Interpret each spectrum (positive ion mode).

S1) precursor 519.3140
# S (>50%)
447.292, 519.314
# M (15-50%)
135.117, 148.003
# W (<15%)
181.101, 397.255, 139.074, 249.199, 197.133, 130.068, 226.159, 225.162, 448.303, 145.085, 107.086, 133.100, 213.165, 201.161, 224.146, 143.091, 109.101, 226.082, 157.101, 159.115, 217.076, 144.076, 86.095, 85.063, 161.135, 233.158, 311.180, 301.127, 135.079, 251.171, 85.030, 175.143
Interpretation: Tentative composition C26H47O10+. This spectrum alone may not be enough to confirm it. RT 299 s.

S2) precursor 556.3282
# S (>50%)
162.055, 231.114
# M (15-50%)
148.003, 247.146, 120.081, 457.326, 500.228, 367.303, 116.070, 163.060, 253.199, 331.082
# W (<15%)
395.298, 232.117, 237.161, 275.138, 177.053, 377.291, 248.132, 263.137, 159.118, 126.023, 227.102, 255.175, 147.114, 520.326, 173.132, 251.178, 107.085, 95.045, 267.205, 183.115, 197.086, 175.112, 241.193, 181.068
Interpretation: Ion C29H50NO7S+, likely [M+H]+ of C29H49NO7S; structure open. Likely class: Steroids and steroid derivatives. This scan alone may not settle the call. RT 289 s.
Annotated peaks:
- m/z 520.326 C29H46NO7+ loss of H4S
- m/z 377.291 C20H41O6+
- m/z 367.303 C23H43OS+
- m/z 255.175 C18H23O+
- m/z 253.199 C16H29S+
- m/z 251.178 C19H23+
- m/z 248.132 C11H22NO3S+
- m/z 181.068 C10H13OS+
- m/z 175.112 C12H15O+
- m/z 173.132 C13H17+
- m/z 162.055 C9H8NO2+
- m/z 120.081 C8H10N+
- m/z 116.070 C5H10NO2+
- m/z 107.085 C8H11+

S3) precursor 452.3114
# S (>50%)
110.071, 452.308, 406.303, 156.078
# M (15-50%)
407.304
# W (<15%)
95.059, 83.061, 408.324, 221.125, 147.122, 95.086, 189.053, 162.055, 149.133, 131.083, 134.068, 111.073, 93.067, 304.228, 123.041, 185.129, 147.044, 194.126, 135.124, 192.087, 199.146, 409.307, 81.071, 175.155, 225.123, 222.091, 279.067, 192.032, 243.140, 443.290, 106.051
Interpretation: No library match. No confident formula. Low-mass fragments fit 149.133 C11H17+, 110.071 C5H8N3+, 95.086 C7H11+, 83.061 C4H7N2+. Possible markers: 110.071 (histidine immonium). RT 294 s.

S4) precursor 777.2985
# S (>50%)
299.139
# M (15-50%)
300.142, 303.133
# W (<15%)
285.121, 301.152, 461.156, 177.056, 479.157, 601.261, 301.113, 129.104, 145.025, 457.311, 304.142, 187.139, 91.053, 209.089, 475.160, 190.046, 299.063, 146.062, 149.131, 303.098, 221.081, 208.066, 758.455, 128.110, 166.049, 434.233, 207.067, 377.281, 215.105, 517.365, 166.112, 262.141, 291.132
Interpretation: Ion C39H45N4O13+, likely [M+H]+ of C39H44N4O13; structure open. This scan alone may not settle the call. RT 300 s.
Annotated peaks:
- m/z 461.156 C22H25N2O9+
- m/z 303.133 C16H19N2O4+
- m/z 299.139 C17H19N2O3+

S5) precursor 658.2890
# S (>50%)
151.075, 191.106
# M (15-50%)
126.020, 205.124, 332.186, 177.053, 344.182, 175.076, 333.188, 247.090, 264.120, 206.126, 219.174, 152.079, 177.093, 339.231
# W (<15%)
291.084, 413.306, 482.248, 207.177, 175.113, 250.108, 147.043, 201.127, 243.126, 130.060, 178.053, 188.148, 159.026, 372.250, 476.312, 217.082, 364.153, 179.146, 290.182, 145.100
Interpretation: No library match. No confident formula. Low-mass fragments fit 145.100 C11H13+. RT 289 s.

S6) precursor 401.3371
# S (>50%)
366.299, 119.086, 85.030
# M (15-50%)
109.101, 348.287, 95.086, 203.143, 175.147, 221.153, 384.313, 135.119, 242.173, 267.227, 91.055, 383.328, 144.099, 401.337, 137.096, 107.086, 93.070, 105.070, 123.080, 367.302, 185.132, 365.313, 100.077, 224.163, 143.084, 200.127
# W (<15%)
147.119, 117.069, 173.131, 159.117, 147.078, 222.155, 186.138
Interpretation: Tentative composition C22H45N2O4+. This spectrum alone may not be enough to confirm it. RT 294 s.
Annotated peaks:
- m/z 401.337 C22H45N2O4+ precursor
- m/z 384.313 C22H42NO4+ loss of NH3
- m/z 383.328 C22H43N2O3+ loss of H2O
- m/z 366.299 C22H40NO3+ loss of H2O + NH3
- m/z 348.287 C22H38NO2+ loss of 2 H2O + NH3
- m/z 203.143 C14H19O+
- m/z 185.132 C14H17+
- m/z 159.117 C12H15+
- m/z 137.096 C9H13O+
- m/z 123.080 C8H11O+
- m/z 119.086 C9H11+
- m/z 109.101 C8H13+
- m/z 107.086 C8H11+
- m/z 105.070 C8H9+
- m/z 95.086 C7H11+
- m/z 93.070 C7H9+
- m/z 91.055 C7H7+
Ranked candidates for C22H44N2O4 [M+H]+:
- 0.24 CCCCCCCCCCCCCCCC(=O)NCCN(CCO)CC(=O)O
- 0.76 other

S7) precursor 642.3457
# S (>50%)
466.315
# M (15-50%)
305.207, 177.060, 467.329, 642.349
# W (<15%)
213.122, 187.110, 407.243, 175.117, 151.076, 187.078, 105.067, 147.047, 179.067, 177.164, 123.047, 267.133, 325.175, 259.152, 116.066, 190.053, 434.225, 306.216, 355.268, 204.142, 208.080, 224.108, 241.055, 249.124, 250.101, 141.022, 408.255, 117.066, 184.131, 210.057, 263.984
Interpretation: Tentative composition C32H52NO12+. This scan alone may not settle the call. RT 300 s.

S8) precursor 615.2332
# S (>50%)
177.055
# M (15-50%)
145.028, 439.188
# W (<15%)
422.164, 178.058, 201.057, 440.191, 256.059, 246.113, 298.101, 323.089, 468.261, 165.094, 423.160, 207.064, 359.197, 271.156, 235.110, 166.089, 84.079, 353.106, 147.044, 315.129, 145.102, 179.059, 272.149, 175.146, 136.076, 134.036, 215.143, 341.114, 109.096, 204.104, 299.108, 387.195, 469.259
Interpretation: Tentative composition C34H35N2O9+. RT 291 s.
Annotated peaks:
- m/z 256.059 C14H10NO4+
- m/z 246.113 C14H16NO3+
- m/z 177.055 C10H9O3+
- m/z 145.028 C9H5O2+

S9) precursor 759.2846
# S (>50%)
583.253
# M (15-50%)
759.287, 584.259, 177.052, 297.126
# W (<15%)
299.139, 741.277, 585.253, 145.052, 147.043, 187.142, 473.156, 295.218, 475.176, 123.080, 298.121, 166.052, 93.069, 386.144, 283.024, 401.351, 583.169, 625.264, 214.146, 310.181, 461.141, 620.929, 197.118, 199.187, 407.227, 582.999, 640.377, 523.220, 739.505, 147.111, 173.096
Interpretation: Ion C39H43N4O12+, likely [M+H]+ of C39H42N4O12; structure open. Likely class: Tetrapyrroles and derivatives. This scan alone may not settle the call. RT 303 s.
Annotated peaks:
- m/z 759.287 C39H43N4O12+ precursor
- m/z 741.277 C39H41N4O11+ loss of H2O
- m/z 584.259 C30H38N3O9+
- m/z 473.156 C23H25N2O9+
- m/z 386.144 C17H24NO9+
- m/z 310.181 C20H24NO2+
- m/z 299.139 C17H19N2O3+
- m/z 295.218 C20H27N2+
- m/z 197.118 C11H17O3+
- m/z 177.052 C8H7N3O2+•
- m/z 173.096 C12H13O+
- m/z 147.043 C9H7O2+
- m/z 123.080 C8H11O+
- m/z 93.069 C7H9+

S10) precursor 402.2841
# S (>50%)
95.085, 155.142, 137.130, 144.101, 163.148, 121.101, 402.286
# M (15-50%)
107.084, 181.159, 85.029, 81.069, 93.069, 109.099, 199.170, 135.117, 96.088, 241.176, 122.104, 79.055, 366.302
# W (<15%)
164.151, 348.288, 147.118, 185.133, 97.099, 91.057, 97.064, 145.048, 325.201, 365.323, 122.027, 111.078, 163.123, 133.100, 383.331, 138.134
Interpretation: Ion C21H40NO6+, likely [M+H]+ of C21H39NO6; structure open. RT 301 s.
Annotated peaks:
- m/z 402.286 C21H40NO6+ precursor
- m/z 325.201 C18H29O5+ loss of C3H11NO
- m/z 199.170 C12H23O2+
- m/z 185.133 C14H17+
- m/z 181.159 C12H21O+
- m/z 163.148 C12H19+
- m/z 144.101 C7H14NO2+
- m/z 135.117 C10H15+
- m/z 133.100 C10H13+
- m/z 121.101 C9H13+
- m/z 97.064 C6H9O+
- m/z 95.085 C7H11+
- m/z 93.069 C7H9+
- m/z 85.029 C4H5O2+
- m/z 81.069 C6H9+
- m/z 79.055 C6H7+

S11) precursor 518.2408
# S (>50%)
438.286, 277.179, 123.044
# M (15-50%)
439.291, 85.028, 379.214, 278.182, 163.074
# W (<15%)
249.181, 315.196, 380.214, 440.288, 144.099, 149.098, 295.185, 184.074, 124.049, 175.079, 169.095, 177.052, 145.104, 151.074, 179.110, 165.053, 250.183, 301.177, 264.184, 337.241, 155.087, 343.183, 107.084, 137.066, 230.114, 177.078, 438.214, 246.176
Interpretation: Ion C24H40NO9S+, likely [M+H]+ of C24H39NO9S; structure open. RT 288 s.
Annotated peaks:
- m/z 438.286 C24H40NO6+ loss of SO3
- m/z 315.196 C20H27O3+
- m/z 277.179 C17H25O3+
- m/z 175.079 C8H15O2S+
- m/z 149.098 C7H17OS+
- m/z 145.104 C8H17S+
- m/z 123.044 C7H7O2+
- m/z 85.028 C4H5O2+
Ranked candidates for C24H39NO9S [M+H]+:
- 0.22 C[N+](C)(C)CC(CC(=O)[O-])OC(=O)CCCCCCCCCCc1cc(O)cc(OS(=O)(=O)O)c1 (in silico)
- 0.78 other

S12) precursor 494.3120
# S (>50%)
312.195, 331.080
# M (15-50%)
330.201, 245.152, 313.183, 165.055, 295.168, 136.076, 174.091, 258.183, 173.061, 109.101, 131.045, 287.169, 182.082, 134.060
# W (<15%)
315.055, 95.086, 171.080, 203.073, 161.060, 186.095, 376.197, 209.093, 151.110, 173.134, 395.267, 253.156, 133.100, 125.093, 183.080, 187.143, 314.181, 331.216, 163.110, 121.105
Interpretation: Tentative composition C27H44NO7+. This scan alone may not settle the call. RT 290 s.

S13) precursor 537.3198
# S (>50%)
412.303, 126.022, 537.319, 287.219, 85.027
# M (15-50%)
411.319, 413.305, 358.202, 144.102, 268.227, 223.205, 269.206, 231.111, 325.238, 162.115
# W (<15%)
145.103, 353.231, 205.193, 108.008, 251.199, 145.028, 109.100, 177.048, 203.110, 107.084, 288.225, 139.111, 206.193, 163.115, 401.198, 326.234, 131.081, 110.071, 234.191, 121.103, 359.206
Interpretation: Ion C25H49N2O8S+, likely [M+H]+ of C25H48N2O8S; structure open. Likely class: Fatty Acyls. RT 290 s.
Annotated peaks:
- m/z 537.319 C25H49N2O8S+ precursor
- m/z 353.231 C20H33O5+
- m/z 326.234 C18H32NO4+
- m/z 325.238 C19H33O4+
- m/z 269.206 C15H29N2S+
- m/z 268.227 C16H30NO2+
- m/z 251.199 C16H27O2+
- m/z 223.205 C15H27O+
- m/z 203.110 C10H19O2S+
- m/z 177.048 C9H9N2S+
- m/z 163.115 C8H19OS+
- m/z 162.115 C10H14N2+•
- m/z 145.028 C9H5O2+
- m/z 144.102 C7H14NO2+
- m/z 139.111 C9H15O+
- m/z 131.081 C5H11N2O2+
- m/z 126.022 C2H8NO3S+
- m/z 109.100 C8H13+
Ranked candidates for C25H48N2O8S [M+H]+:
- 0.22 C[N+](C)(C)CC(CC(=O)[O-])OC(=O)CCCCCCCCCCCCCCC(=O)NCCS(=O)(=O)O (in silico)
- 0.78 other

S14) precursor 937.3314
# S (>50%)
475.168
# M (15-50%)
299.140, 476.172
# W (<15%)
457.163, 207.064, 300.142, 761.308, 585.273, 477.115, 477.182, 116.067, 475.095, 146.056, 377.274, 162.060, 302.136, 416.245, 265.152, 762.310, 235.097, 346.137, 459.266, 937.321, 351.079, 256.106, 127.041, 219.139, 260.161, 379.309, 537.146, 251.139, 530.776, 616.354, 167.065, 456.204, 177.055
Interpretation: Tentatively Bilirubin diglucuronide, C=CC1=C(C)C(=Cc2[nH]c(Cc3[nH]c(C=C4NC(=O)C(C)=C4C=C)c(C)c3CCC(=O)OC3OC(C(=O)O)C(O)C(O)C3O)c(CCC(=O)OC3OC(C(=O)O)C(O)C(O)C3O)c2C)NC1=O or a related isomer (C45H52N4O18, [M+H]+). RT 300 s.
Annotated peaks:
- m/z 377.274 C17H37N4O5+
- m/z 299.140 C17H19N2O3+
- m/z 146.056 C4H8N3O3+
Ranked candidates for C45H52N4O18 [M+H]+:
- 0.29 Bilirubin diglucuronide, C=CC1=C(C)C(=Cc2[nH]c(Cc3[nH]c(C=C4NC(=O)C(C)=C4C=C)c(C)c3CCC(=O)OC3OC(C(=O)O)C(O)C(O)C3O)c(CCC(=O)OC3OC(C(=O)O)C(O)C(O)C3O)c2C)NC1=O
- 0.04 C=CC1=C(C)C(OC(=O)C2OC(O)C(O)C(O)C2O)=NC1=Cc1[nH]c(Cc2[nH]c(C=C3N=C(OC(=O)C4OC(O)C(O)C(O)C4O)C(C=C)=C3C)c(C)c2CCC(=O)O)c(CCC(=O)O)c1C
- 0.67 other

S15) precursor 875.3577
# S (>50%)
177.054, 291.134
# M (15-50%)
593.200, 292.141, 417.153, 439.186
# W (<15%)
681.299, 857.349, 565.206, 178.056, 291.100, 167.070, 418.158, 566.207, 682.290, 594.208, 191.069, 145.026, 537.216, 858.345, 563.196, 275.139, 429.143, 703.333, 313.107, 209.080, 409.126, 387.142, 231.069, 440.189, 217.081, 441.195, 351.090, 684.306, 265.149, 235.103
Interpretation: Tentative composition C46H55N2O15+. RT 294 s.
Annotated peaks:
- m/z 857.349 C46H53N2O14+ loss of H2O
- m/z 566.207 C23H36NO15+
- m/z 563.196 C24H35O15+
- m/z 537.216 C23H37O14+
- m/z 439.186 C24H27N2O6+
- m/z 429.143 C25H21N2O5+
- m/z 417.153 C22H25O8+
- m/z 292.141 C15H20N2O4+•
- m/z 291.134 C15H19N2O4+
- m/z 291.100 C19H15O3+
- m/z 275.139 C15H19N2O3+
- m/z 177.054 C10H9O3+
- m/z 167.070 C9H11O3+

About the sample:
Species: Mus musculus
Instrument: maXis
Preparation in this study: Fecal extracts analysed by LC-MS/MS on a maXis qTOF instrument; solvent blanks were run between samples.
Study design: Mouse fecal samples were collected longitudinally before and after antibiotic treatment, with mice gavaged with different bile acids. The design follows each mouse over time: pre-antibiotic, during treatment, and recovery.
Method: maXis qTOF, LC-MS/MS
Material: feces
Treatment: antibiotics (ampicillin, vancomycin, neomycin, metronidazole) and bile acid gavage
Time: week 2, t=0
Dataset: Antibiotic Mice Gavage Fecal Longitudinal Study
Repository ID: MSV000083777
